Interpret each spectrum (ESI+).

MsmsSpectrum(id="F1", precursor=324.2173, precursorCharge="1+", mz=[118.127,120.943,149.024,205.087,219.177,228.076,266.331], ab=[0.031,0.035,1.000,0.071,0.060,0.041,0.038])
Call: [M+NH4]+ of C18H26O4; probably Dipentyl phthalate, CCCCCOC(=O)c1ccccc1C(=O)OCCCCC or a near isomer. Class: Benzene and substituted derivatives. Observed at 70 s. Energy setting: 30.

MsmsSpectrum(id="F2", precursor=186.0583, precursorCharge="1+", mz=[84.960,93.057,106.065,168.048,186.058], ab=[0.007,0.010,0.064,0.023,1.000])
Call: Ion formula probably C8H12NO2S+. This spectrum alone may not be enough to confirm it. Observed at 70 s. Energy setting: 30.

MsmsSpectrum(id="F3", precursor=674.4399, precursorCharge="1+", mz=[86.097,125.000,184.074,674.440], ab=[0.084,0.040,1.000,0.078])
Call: Ion formula probably C35H65NO9P+. Observed at 72 s. Energy setting: 30.

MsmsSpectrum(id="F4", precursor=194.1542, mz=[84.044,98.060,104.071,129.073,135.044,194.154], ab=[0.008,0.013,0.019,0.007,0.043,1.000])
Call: Ion formula probably C12H20NO+. This spectrum alone may not be enough to confirm it. Observed at 73 s. Energy setting: 30.

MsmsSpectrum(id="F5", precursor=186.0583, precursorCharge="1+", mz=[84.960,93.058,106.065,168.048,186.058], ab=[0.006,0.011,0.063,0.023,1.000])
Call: Ion formula probably C8H12NO2S+. This spectrum alone may not be enough to confirm it. Observed at 73 s. Energy setting: 30.

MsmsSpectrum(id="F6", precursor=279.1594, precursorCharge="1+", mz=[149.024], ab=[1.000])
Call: [M+H]+ of C16H22O4; a weak lead is Dibutyl phthalate, CCCCOC(=O)c1ccccc1C(=O)OCCCC or something close to it. Observed at 74 s. Energy setting: 30.
Candidates for C16H22O4 [M+H]+, with the chance of each: 48% Dibutyl phthalate, CCCCOC(=O)c1ccccc1C(=O)OCCCC; 52% none of these

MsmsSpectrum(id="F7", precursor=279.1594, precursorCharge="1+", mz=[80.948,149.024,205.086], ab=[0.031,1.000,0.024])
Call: [M+H]+ of C16H22O4; a weak lead is Dibutyl phthalate, CCCCOC(=O)c1ccccc1C(=O)OCCCC or something close to it. Observed at 77 s. Energy setting: 30.
Candidates for C16H22O4 [M+H]+, with the chance of each: 47% Dibutyl phthalate, CCCCOC(=O)c1ccccc1C(=O)OCCCC; 6% Diisobutyl phthalate, CC(C)COC(=O)c1ccccc1C(=O)OCC(C)C; 5% Octyl hydrogen phthalate, CCCCCCCCOC(=O)c1ccccc1C(=O)O; 3% Butyl isobutyl phthalate, CCCCOC(=O)c1ccccc1C(=O)OCC(C)C; 39% none of these

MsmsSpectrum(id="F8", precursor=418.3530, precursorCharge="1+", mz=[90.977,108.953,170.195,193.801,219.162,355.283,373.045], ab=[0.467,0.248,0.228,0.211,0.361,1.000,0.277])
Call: Ion formula probably C23H48NO5+. A better scan would help confirm this. Some main peaks are unassigned, so the spectrum may be mixed. Observed at 77 s. Energy setting: 30.

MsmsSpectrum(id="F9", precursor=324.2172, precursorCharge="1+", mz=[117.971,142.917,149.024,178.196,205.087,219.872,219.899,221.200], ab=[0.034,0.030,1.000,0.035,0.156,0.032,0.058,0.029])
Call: Ion formula probably C18H30NO4+. Class: Benzene and substituted derivatives. Observed at 77 s. Energy setting: 30.

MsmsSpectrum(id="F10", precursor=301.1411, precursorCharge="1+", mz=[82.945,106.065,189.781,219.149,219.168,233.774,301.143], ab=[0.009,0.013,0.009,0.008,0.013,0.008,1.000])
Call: Composition C16H22NaO4+; not identified further. This ion alone may not settle the call. Observed at 78 s. Energy setting: 30.

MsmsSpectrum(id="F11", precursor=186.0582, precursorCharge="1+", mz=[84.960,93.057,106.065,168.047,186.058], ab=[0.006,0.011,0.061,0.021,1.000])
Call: Ion formula probably C8H12NO2S+. This spectrum alone may not be enough to confirm it. Observed at 78 s. Energy setting: 30.

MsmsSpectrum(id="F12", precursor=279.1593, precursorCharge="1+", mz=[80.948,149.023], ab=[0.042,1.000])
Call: [M+H]+ of C16H22O4; a weak lead is Dibutyl phthalate, CCCCOC(=O)c1ccccc1C(=O)OCCCC or something close to it. Observed at 79 s. Energy setting: 30.
Candidates for C16H22O4 [M+H]+, with the chance of each: 41% Dibutyl phthalate, CCCCOC(=O)c1ccccc1C(=O)OCCCC; 5% Diisobutyl phthalate, CC(C)COC(=O)c1ccccc1C(=O)OCC(C)C; 4% Octyl hydrogen phthalate, CCCCCCCCOC(=O)c1ccccc1C(=O)O; 50% none of these

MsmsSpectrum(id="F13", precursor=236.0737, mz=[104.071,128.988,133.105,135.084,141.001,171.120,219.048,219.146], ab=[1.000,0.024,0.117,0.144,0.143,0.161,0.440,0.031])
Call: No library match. Formula candidates: C6H15NNaO7+ (score 0.18, explains 48%). Neutral losses: NH3 to 219.048. Low-mass fragments fit 104.071 C4H10NO2+. Observed at 79 s. Energy setting: 30.

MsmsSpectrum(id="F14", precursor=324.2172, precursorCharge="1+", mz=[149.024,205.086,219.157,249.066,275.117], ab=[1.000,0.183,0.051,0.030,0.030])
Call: [M+NH4]+ of C18H26O4; probably Dipentyl phthalate, CCCCCOC(=O)c1ccccc1C(=O)OCCCCC or a near isomer. Class: Benzene and substituted derivatives. Observed at 80 s. Energy setting: 30.

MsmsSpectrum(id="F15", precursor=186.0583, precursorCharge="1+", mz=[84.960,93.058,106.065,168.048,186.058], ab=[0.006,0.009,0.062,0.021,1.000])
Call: Ion formula probably C8H12NO2S+. This spectrum alone may not be enough to confirm it. Observed at 80 s. Energy setting: 30.

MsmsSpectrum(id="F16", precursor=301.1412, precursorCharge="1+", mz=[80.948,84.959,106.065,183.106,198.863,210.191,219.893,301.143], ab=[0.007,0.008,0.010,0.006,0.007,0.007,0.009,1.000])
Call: Composition C16H22NaO4+; not identified further. This ion alone may not settle the call. Observed at 80 s. Energy setting: 30.

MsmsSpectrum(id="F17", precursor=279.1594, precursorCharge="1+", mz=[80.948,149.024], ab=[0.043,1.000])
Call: [M+H]+ of C16H22O4; a weak lead is Dibutyl phthalate, CCCCOC(=O)c1ccccc1C(=O)OCCCC or something close to it. Observed at 81 s. Energy setting: 30.
Candidates for C16H22O4 [M+H]+, with the chance of each: 45% Dibutyl phthalate, CCCCOC(=O)c1ccccc1C(=O)OCCCC; 5% Diisobutyl phthalate, CC(C)COC(=O)c1ccccc1C(=O)OCC(C)C; 5% Octyl hydrogen phthalate, CCCCCCCCOC(=O)c1ccccc1C(=O)O; 45% none of these

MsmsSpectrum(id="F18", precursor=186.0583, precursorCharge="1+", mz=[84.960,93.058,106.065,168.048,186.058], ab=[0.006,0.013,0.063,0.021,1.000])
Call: Ion formula probably C8H12NO2S+. This spectrum alone may not be enough to confirm it. Observed at 83 s. Energy setting: 30.

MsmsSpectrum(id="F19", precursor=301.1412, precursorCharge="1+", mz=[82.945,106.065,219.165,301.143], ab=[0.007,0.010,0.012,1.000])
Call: Composition C16H22NaO4+; not identified further. This ion alone may not settle the call. Observed at 83 s. Energy setting: 30.

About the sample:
Source: Arabidopsis thaliana
Mass spectrometer: Thermo Q Exactive HF hybrid Orbitrap
Method: lipidomics, CSH C18, positive mode
Material: plant tissue
Study: Arabidopsis Nit1 knockout metabolomics
Accession: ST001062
